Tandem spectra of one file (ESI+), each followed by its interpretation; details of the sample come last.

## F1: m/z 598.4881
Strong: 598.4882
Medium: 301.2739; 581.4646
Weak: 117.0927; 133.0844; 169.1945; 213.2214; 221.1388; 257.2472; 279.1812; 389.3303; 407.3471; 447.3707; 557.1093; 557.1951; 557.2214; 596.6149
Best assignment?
Formula candidates: C35H65N3NaO3+ 0.09. Observed at 9.5 min.

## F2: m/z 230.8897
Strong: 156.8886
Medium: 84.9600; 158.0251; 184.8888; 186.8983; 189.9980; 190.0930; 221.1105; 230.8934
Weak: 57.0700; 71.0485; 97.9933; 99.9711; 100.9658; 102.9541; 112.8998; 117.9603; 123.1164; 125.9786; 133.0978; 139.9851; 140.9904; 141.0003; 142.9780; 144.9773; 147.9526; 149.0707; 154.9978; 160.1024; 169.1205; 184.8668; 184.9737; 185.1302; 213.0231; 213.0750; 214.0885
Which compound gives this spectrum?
Ion formula probably C4HBrNaO5+. Some main peaks are unassigned, so the spectrum may be mixed. Observed at 9.6 min.

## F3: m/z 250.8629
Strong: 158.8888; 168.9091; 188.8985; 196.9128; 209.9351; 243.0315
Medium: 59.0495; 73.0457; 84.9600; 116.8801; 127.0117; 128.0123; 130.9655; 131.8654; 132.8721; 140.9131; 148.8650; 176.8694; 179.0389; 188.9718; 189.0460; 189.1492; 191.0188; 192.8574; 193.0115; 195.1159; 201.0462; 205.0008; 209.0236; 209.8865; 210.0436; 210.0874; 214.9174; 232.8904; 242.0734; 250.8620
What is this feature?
Unknown. Observed at 9.6 min.

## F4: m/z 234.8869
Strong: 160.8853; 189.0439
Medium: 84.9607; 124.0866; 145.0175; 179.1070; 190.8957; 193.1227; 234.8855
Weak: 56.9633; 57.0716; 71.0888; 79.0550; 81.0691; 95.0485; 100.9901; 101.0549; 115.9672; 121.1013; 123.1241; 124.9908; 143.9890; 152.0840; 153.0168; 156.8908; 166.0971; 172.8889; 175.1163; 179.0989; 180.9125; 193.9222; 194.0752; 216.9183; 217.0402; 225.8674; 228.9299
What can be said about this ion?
Losses from the precursor: CO2 to 190.8957, C2H2O3 to 160.8853. Observed at 9.6 min.

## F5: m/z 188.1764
Strong: 171.1485 [C9H19N2O+ (loss of NH3)]; 188.1751 [C9H22N3O+ (precursor)]
Medium: 72.0805 [C4H10N+ (loss of C5H12N2O)]; 100.0757 [C5H10NO+ (loss of C4H12N2)]; 101.9607; 114.0916 [C6H12NO+ (loss of C3H10N2)]
Weak: 64.9263; 84.0809; 84.9367; 100.9333; 100.9566; 102.9652; 105.9422; 105.9537; 112.1107 [C7H14N+ (loss of C2H8N2O)]; 117.1021; 117.9551; 126.9504; 129.1397; 129.9631; 130.9709; 131.1173 [C6H15N2O+ (loss of C3H7N)]; 137.9630; 145.9552; 146.9544; 146.9689; 146.9802; 146.9961; 147.0623; 174.9649
What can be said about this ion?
Tentatively N1-Acetylspermidine, CC(=O)NCCCNCCCCN or a related isomer (C9H21N3O, [M+H]+). (p = 0.56). Observed at 9.6 min.
Chance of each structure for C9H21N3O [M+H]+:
- N8-Acetylspermidine, CC(=O)NCCCCNCCCN: 0.30
- N1-Acetylspermidine, CC(=O)NCCCNCCCCN: 0.22
- none of these: 0.48

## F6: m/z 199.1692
Strong: 111.1167 [C8H15+ (loss of C4H8O2)]
Medium: 69.0697 [C5H9+ (loss of C7H14O2)]
Weak: 55.0553; 56.9651; 57.0687 [C4H9+ (loss of C8H14O2)]; 71.0490 [C4H7O+ (loss of C8H16O)]; 74.0964; 84.9594; 85.9437; 99.9680; 100.0779; 110.9557; 115.9632; 131.0023; 139.9385; 140.9600; 156.8960; 157.8894; 157.9500; 157.9746; 158.0703; 180.9672
What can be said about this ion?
The ion is C12H23O2+. This scan alone may not settle the call. (p = 0.98). Observed at 9.6 min.
Chance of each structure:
- CC(C)C(=O)OCC(C)(C)C(O)C(C)C as [M+H-H2O]+: 0.14
- (1-hydroxy-2,2,4-trimethylpentan-3-yl) 2-methylpropanoate, CC(C)C(=O)OC(C(C)C)C(C)(C)CO as [M+H-H2O]+: 0.06
- [(Z)-oct-5-enyl] 2-methylpropanoate, CCC=CCCCCOC(=O)C(C)C as [M+H]+: 0.04
- none of these: 0.76

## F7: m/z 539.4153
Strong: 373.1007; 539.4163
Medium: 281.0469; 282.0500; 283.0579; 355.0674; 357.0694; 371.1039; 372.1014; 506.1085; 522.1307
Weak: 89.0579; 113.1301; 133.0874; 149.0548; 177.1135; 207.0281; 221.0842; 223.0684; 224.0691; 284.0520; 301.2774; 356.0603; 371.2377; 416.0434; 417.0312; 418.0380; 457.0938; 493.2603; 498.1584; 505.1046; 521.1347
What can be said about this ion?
Ion formula probably C28H59O9+. Observed at 9.7 min.

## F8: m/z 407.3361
Strong: 407.3362 [C22H47O6+ (precursor)]
Medium: 133.0868; 239.1492 [C10H23O6+ (loss of C12H24)]
Weak: 71.0861 [C5H11+]; 85.0999 [C6H13+]; 89.0594; 97.1034; 99.1152; 111.1143; 113.1337; 151.0945; 169.2018; 177.1124; 195.1235; 213.2189; 221.1348; 257.2481 [C16H33O2+ (loss of C6H14O4)]; 301.1385; 301.2732 [C18H37O3+ (loss of C4H10O3)]; 305.1316; 325.7870; 348.1757; 363.3165; 366.1517; 366.2477; 389.1668; 389.1830; 398.7365
Identity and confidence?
The ion is C22H47O6+. This scan alone may not settle the call. (p = 0.97). Observed at 9.7 min.

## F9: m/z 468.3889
Strong: 451.3628 [C24H51O7+ (loss of NH3)]; 468.3896 [C24H54NO7+ (precursor)]
Medium: 283.1771
Weak: 89.0591; 133.0854; 177.1125; 257.2478 [C16H33O2+]; 301.2770; 407.3335
What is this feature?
Tentatively Hexaethylene glycol monododecyl ether, CCCCCCCCCCCCOCCOCCOCCOCCOCCOCCO or a related isomer (C24H50O7, [M+NH4]+). Likely class: Organooxygen compounds. (p = 0.69). Observed at 9.8 min.
Chance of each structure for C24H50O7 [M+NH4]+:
- Hexaethylene glycol monododecyl ether, CCCCCCCCCCCCOCCOCCOCCOCCOCCOCCO: 0.69
- none of these: 0.31

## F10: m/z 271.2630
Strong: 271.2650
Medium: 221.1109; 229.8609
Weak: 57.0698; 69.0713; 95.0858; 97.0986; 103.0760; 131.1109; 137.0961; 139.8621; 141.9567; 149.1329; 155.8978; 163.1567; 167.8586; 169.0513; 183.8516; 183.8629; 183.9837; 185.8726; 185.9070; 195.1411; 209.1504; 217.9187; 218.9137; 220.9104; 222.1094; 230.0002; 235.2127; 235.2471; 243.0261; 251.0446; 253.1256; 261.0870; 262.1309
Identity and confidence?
Fragments with one fitting formula: 103.0760 C5H11O2+, 57.0698 C4H9+. Observed at 9.8 min.

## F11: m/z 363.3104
Strong: 363.3100 [C20H43O5+ (precursor)]
Medium: 89.0596; 133.0850; 195.1235
Weak: 57.0704 [C4H9+]; 71.0861 [C5H11+]; 85.1043; 97.1009; 107.0704 [C4H11O3+]; 113.1281; 151.0986; 169.1979; 177.1112; 204.9804; 217.0508; 232.9780; 257.0797; 257.2527; 261.0451; 274.8374; 281.2110; 295.3493; 304.3516; 313.3636; 315.3611; 319.2825 [C18H39O4+ (loss of C2H4O)]; 327.3629; 345.1260; 345.1521; 354.7282
Annotation?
Likely formula C20H42O5 ([M+H]+, ion C20H43O5+). This scan alone may not settle the call. (p = 0.92). Observed at 9.8 min.
Chance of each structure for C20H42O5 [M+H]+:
- 3,6,9,12-Tetraoxatetracosan-1-ol, CCCCCCCCCCCCOCCOCCOCCOCCO: 0.30
- 2-[2-[2-(2-dodecan-2-yloxyethoxy)ethoxy]ethoxy]ethanol, CCCCCCCCCCC(C)OCCOCCOCCOCCO: 0.07
- none of these: 0.63

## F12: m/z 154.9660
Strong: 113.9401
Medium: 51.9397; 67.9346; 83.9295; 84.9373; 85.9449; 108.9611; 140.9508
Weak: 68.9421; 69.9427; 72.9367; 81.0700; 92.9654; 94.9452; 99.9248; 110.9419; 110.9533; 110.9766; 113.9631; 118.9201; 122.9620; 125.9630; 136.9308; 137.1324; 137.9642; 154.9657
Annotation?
Reads as inorganic or metal-containing ion. (p = 0.80). Observed at 9.8 min.

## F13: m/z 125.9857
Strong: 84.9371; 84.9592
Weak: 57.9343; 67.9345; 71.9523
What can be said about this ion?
Reads as inorganic or metal-containing ion. (p = 0.80). Observed at 9.9 min.

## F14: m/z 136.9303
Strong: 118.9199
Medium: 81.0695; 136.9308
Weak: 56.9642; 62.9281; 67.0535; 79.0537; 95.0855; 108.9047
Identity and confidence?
Reads as inorganic or metal-containing ion. (p = 0.80). Observed at 9.9 min.

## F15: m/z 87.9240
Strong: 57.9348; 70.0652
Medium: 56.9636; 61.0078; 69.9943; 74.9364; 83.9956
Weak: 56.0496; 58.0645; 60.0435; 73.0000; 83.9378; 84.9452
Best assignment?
Unassigned. Observed at 10.1 min.

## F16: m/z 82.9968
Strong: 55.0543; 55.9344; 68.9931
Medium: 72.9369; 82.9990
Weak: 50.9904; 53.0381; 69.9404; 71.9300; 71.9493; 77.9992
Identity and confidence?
No annotation. Observed at 10.2 min.

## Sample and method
Organism: Escherichia coli
Mass spectrometer: TripleTOF 6600
Strain: W3110
Time: 5 h (logarithmic phase)
Study: Multi-omics of E coli W3110 microbeMASST submission
